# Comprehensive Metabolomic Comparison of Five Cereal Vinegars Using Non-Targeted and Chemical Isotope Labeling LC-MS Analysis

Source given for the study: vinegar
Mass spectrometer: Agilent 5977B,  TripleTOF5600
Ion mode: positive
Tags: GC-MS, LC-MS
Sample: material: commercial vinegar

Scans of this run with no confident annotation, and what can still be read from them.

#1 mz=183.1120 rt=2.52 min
strong (>30%): 80.0512 121.0768 [C7H9N2+] 122.0844 [C7H10N2+•] 123.0919 [C7H11N2+] 135.0916 [C8H11N2+] 165.1024 [C9H13N2O+] 183.1130 [C9H15N2O2+ (precursor)]
medium (5-30%): 53.0411 66.0364 77.0401 82.0672 94.0657 [C6H8N+] 95.0610 [C5H7N2+] 107.0613 [C6H7N2+] 108.0708 109.0766 [C6H9N2+] 110.0844 131.0605 [C8H7N2+] 136.1001 [C8H12N2+•] 137.1073 [C8H13N2+] 147.0925 [C9H11N2+]
weak (<5%): 55.0562 67.0429 96.0721 96.0828 124.0995 132.0675 139.0859
Interpretation: Likely formula C9H14N2O2 ([M+H]+, ion C9H15N2O2+).
Structure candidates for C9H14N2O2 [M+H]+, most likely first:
- Cc1cnc(C)c(CC(O)CO)n1 (in silico) 0.06
- Cc1cnc(CC(O)CO)c(C)n1 (in silico) 0.04
- 3-(5,6-dimethylpyrazin-2-yl)propane-1,2-diol, Cc1ncc(CC(O)CO)nc1C (in silico) 0.04
- other 0.86

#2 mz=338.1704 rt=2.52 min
strong (>30%): 72.0828 136.0759 [C8H10NO+] 165.0543 [C9H9O3+] 182.0815 [C9H12NO3+] 193.0973 [C10H13N2O2+] 239.1036 [C11H15N2O4+]
medium (5-30%): 55.0570 91.0554 [C7H7+] 119.0496 [C8H7O+] 123.0434 [C7H7O2+] 129.1040 147.0428 [C7H5N3O+•] 157.0996 221.0998 338.1732 [C16H24N3O5+ (precursor)]
weak (<5%): 57.0613 86.0965 95.0494 [C6H7O+] 178.0932 293.1457 320.1514
Interpretation: [M+H]+ of C16H23N3O5; a weak lead is Val-Gly-Tyr, CC(C)C(N)C(=O)NCC(=O)NC(Cc1ccc(O)cc1)C(=O)O or something close to it. Likely class: Polypeptides.
Structure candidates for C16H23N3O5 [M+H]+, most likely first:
- Val-Gly-Tyr, CC(C)C(N)C(=O)NCC(=O)NC(Cc1ccc(O)cc1)C(=O)O 0.63
- other 0.37

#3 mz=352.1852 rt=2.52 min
strong (>30%): 120.0811 [C8H10N+] 219.1476
medium (5-30%): 55.0566 70.0684 72.0815 [C4H10N+] 86.0969 [C5H12N+] 93.0728 103.0552 [C8H7+] 110.0693 136.0746 162.1030 [C9H12N3+] 171.1435 211.1044 220.1139 [C16H14N+] 235.1169 247.1455 [C14H19N2O2+] 249.1646 268.1335 306.1280
weak (<5%): 91.0555 [C7H7+] 177.1041 192.0955 205.1179 [C8H17N2O4+] 249.1502 [C15H21O3+] 255.1133 [C15H15N2O2+] 255.1314 308.1576 334.1673
Interpretation: [M+H]+ of C17H25N3O5; a weak lead is Phe-Val-Ser, CC(C)C(NC(=O)C(N)Cc1ccccc1)C(=O)NC(CO)C(=O)O or something close to it.
Structure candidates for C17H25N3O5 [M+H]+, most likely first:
- Phe-Val-Ser, CC(C)C(NC(=O)C(N)Cc1ccccc1)C(=O)NC(CO)C(=O)O 0.64
- Phe-Ser-Val, CC(C)C(NC(=O)C(CO)NC(=O)C(N)Cc1ccccc1)C(=O)O 0.12
- Val-Phe-Ser, CC(C)C(N)C(=O)NC(Cc1ccccc1)C(=O)NC(CO)C(=O)O 0.03
- other 0.21

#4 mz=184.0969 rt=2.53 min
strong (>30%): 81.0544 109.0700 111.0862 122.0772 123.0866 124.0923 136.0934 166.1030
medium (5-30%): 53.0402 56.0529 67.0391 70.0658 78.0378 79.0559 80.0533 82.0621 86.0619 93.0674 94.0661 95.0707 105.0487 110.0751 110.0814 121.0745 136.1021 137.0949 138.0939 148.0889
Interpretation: Precursor loses CH4S to 136.0934. Low-mass fragments fit 94.0661 C6H8N+, 70.0658 C4H8N+. Formula: undetermined. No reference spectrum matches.

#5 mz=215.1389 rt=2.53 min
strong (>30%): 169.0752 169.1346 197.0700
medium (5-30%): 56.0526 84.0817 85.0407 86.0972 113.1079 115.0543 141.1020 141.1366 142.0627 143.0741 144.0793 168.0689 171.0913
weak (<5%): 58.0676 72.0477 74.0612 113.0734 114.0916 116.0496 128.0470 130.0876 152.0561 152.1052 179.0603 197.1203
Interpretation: Likely formula C10H18N2O3 ([M+H]+, ion C10H19N2O3+). Some main peaks are unassigned, so the spectrum may be mixed.

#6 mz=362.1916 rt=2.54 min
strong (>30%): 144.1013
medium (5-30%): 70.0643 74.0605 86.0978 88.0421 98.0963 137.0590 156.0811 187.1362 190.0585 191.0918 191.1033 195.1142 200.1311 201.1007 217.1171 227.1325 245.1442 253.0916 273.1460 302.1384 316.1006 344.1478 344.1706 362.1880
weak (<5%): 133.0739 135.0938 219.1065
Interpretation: Low-mass fragments fit 156.0811 C11H10N+, 98.0963 C6H12N+, 74.0605 C3H8NO+, 70.0643 C4H8N+. Ranked ion formulas (unconfirmed): C15H28N3O7+, score 0.10. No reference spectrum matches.

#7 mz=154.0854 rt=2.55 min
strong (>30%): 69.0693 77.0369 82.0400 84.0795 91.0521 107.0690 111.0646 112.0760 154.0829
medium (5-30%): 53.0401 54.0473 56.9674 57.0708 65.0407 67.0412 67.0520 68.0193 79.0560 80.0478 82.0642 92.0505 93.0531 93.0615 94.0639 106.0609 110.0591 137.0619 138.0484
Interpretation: Precursor loses C2H2O to 112.0760, C2H4O2 to 94.0639. Low-mass fragments fit 92.0505 C6H6N+, 69.0693 C5H9+, 57.0708 C4H9+. Formula: undetermined. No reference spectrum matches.

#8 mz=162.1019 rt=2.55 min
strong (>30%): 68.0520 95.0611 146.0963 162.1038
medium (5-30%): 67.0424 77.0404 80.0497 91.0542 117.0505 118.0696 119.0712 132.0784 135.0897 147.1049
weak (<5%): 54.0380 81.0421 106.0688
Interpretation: Low-mass fragments fit 119.0712 C5H11O3+, 95.0611 C5H7N2+, 91.0542 C7H7+, 80.0497 C5H6N+. Formula: undetermined. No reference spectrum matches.

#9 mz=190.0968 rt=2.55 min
strong (>30%): 68.0514 95.0614 [C5H7N2+] 162.1021 [C9H12N3+]
medium (5-30%): 80.0512 81.0462 82.0537 145.0743
weak (<5%): 53.0414 54.0377 67.0439 83.0626 94.0710 117.0573 118.0663 [C8H8N+] 135.0931 173.0854
Interpretation: Ion formula probably C10H12N3O+. The call may need more than this one scan.

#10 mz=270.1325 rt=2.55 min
strong (>30%): 110.0596 [C6H8NO+] 138.0546 [C7H8NO2+] 252.1239 [C13H18NO4+] 270.1360 [C13H20NO5+ (precursor)]
medium (5-30%): 55.0577 70.0653 [C4H8N+] 73.0282 [C3H5O2+] 80.0512 82.0623 98.0598 [C5H8NO+] 103.0536 [C8H7+] 109.0531 [C6H7NO+•] 120.0484 134.0542 141.1043 162.1010 183.1500 185.0690 196.0741 [C10H12O4+•] 210.0943 224.1094 225.1070 225.1199
weak (<5%): 104.0531 106.0681 121.0656 151.0594 [C5H11O5+] 152.0706 [C8H10NO2+]
Interpretation: Ion formula probably C13H20NO5+. Another ion of the same compound would help confirm this.

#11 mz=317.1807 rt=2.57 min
strong (>30%): 70.0687 137.0594 [C8H9O2+] 141.0662 [C6H9N2O2+] 166.0886 169.0610 [C7H9N2O3+] 186.0888 211.1029 [C5H15N4O5+] 212.0804 [C9H12N2O4+•] 212.0959 229.1189 [C10H17N2O4+] 255.1435
medium (5-30%): 70.0277 84.0456 [C4H6NO+] 86.0962 [C5H12N+] 96.0432 99.0581 113.1083 [C6H13N2+] 129.0720 132.0969 136.0759 [C8H10NO+] 141.1029 [C7H13N2O+] 152.0334 183.1123 [C9H15N2O2+] 200.0807 [C11H10N3O+] 200.1412 218.0915 [C11H12N3O2+] 246.1503 254.1441
Interpretation: Ion formula probably C13H25N4O5+. The call may need more than this one scan.

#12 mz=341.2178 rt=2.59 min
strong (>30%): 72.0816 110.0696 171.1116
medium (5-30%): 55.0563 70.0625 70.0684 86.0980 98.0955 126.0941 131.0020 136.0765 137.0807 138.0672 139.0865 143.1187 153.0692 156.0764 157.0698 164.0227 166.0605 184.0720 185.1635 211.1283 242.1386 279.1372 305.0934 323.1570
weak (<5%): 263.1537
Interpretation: Ion formula probably C16H29N4O4+.

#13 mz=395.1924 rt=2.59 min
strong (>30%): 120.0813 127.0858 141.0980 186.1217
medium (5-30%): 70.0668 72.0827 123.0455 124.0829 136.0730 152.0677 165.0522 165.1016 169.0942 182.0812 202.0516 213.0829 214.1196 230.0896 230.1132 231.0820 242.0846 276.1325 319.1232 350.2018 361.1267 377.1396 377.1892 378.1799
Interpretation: Ion formula probably C18H27N4O6+.

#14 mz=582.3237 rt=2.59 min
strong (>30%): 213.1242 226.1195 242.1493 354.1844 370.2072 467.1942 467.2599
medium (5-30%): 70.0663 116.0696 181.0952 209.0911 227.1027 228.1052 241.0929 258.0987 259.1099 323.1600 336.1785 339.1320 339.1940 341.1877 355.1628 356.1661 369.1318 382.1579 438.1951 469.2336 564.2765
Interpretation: Low-mass fragments fit 116.0696 C5H10NO2+, 70.0663 C4H8N+. Formula: undetermined. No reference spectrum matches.

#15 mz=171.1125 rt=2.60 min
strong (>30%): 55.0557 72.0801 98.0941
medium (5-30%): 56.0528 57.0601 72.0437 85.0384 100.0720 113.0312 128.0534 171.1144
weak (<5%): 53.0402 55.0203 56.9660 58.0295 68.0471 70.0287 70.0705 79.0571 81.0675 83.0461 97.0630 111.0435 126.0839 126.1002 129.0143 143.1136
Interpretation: Ion formula probably C8H15N2O2+. The call may need more than this one scan.

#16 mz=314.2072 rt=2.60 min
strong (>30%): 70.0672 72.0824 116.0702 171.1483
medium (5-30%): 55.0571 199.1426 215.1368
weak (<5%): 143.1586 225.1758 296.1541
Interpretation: Ion formula probably C15H28N3O4+. The call may need more than this one scan. Some main peaks are unassigned, so the spectrum may be mixed.

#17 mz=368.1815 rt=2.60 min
strong (>30%): 72.0818 [C4H10N+] 136.0748 [C8H10NO+] 159.1115 165.0532 [C7H7N3O2+•] 182.0824 [C9H12NO3+] 187.1056 223.1066 [C11H15N2O3+] 269.1096
medium (5-30%): 55.0583 60.0481 91.0567 119.0466 120.0807 [C8H10N+] 123.0452 [C7H7O2+] 141.1071 147.0454 [C9H7O2+] 176.1060 [C11H14NO+] 178.0811 185.0962 [C13H13O+] 188.0738 221.1278 [C12H17N2O2+] 251.1093 269.1206 332.1530 350.1802
weak (<5%): 118.0641 [C8H8N+] 162.0829 350.1278
Interpretation: [M+H]+ of C17H25N3O6; a weak lead is Val-Ser-Tyr, CC(C)C(N)C(=O)NC(CO)C(=O)NC(Cc1ccc(O)cc1)C(=O)O or something close to it. Likely class: Polypeptides.
Structure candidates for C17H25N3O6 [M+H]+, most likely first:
- Val-Ser-Tyr, CC(C)C(N)C(=O)NC(CO)C(=O)NC(Cc1ccc(O)cc1)C(=O)O 0.23
- other 0.77

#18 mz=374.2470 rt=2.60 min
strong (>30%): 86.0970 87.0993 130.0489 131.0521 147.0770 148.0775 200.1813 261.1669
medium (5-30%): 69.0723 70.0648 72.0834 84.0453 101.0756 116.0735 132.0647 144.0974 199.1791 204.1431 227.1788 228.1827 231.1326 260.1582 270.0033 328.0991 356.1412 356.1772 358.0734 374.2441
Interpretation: [M+H]+ of C17H32N4O5; a weak lead is Ile-Ile-Gln, CCC(C)C(N)C(=O)NC(C(=O)NC(CCC(N)=O)C(=O)O)C(C)CC or something close to it. What was isolated is the M+1 isotope of that ion.

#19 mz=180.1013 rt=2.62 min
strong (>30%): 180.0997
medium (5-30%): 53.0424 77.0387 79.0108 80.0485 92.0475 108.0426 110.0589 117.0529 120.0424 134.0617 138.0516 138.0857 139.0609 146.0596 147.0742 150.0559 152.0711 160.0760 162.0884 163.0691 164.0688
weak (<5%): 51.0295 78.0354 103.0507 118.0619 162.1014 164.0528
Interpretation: Precursor loses C2H4 to 152.0711. Low-mass fragments fit 77.0387 C6H5+. Formula: undetermined. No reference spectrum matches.
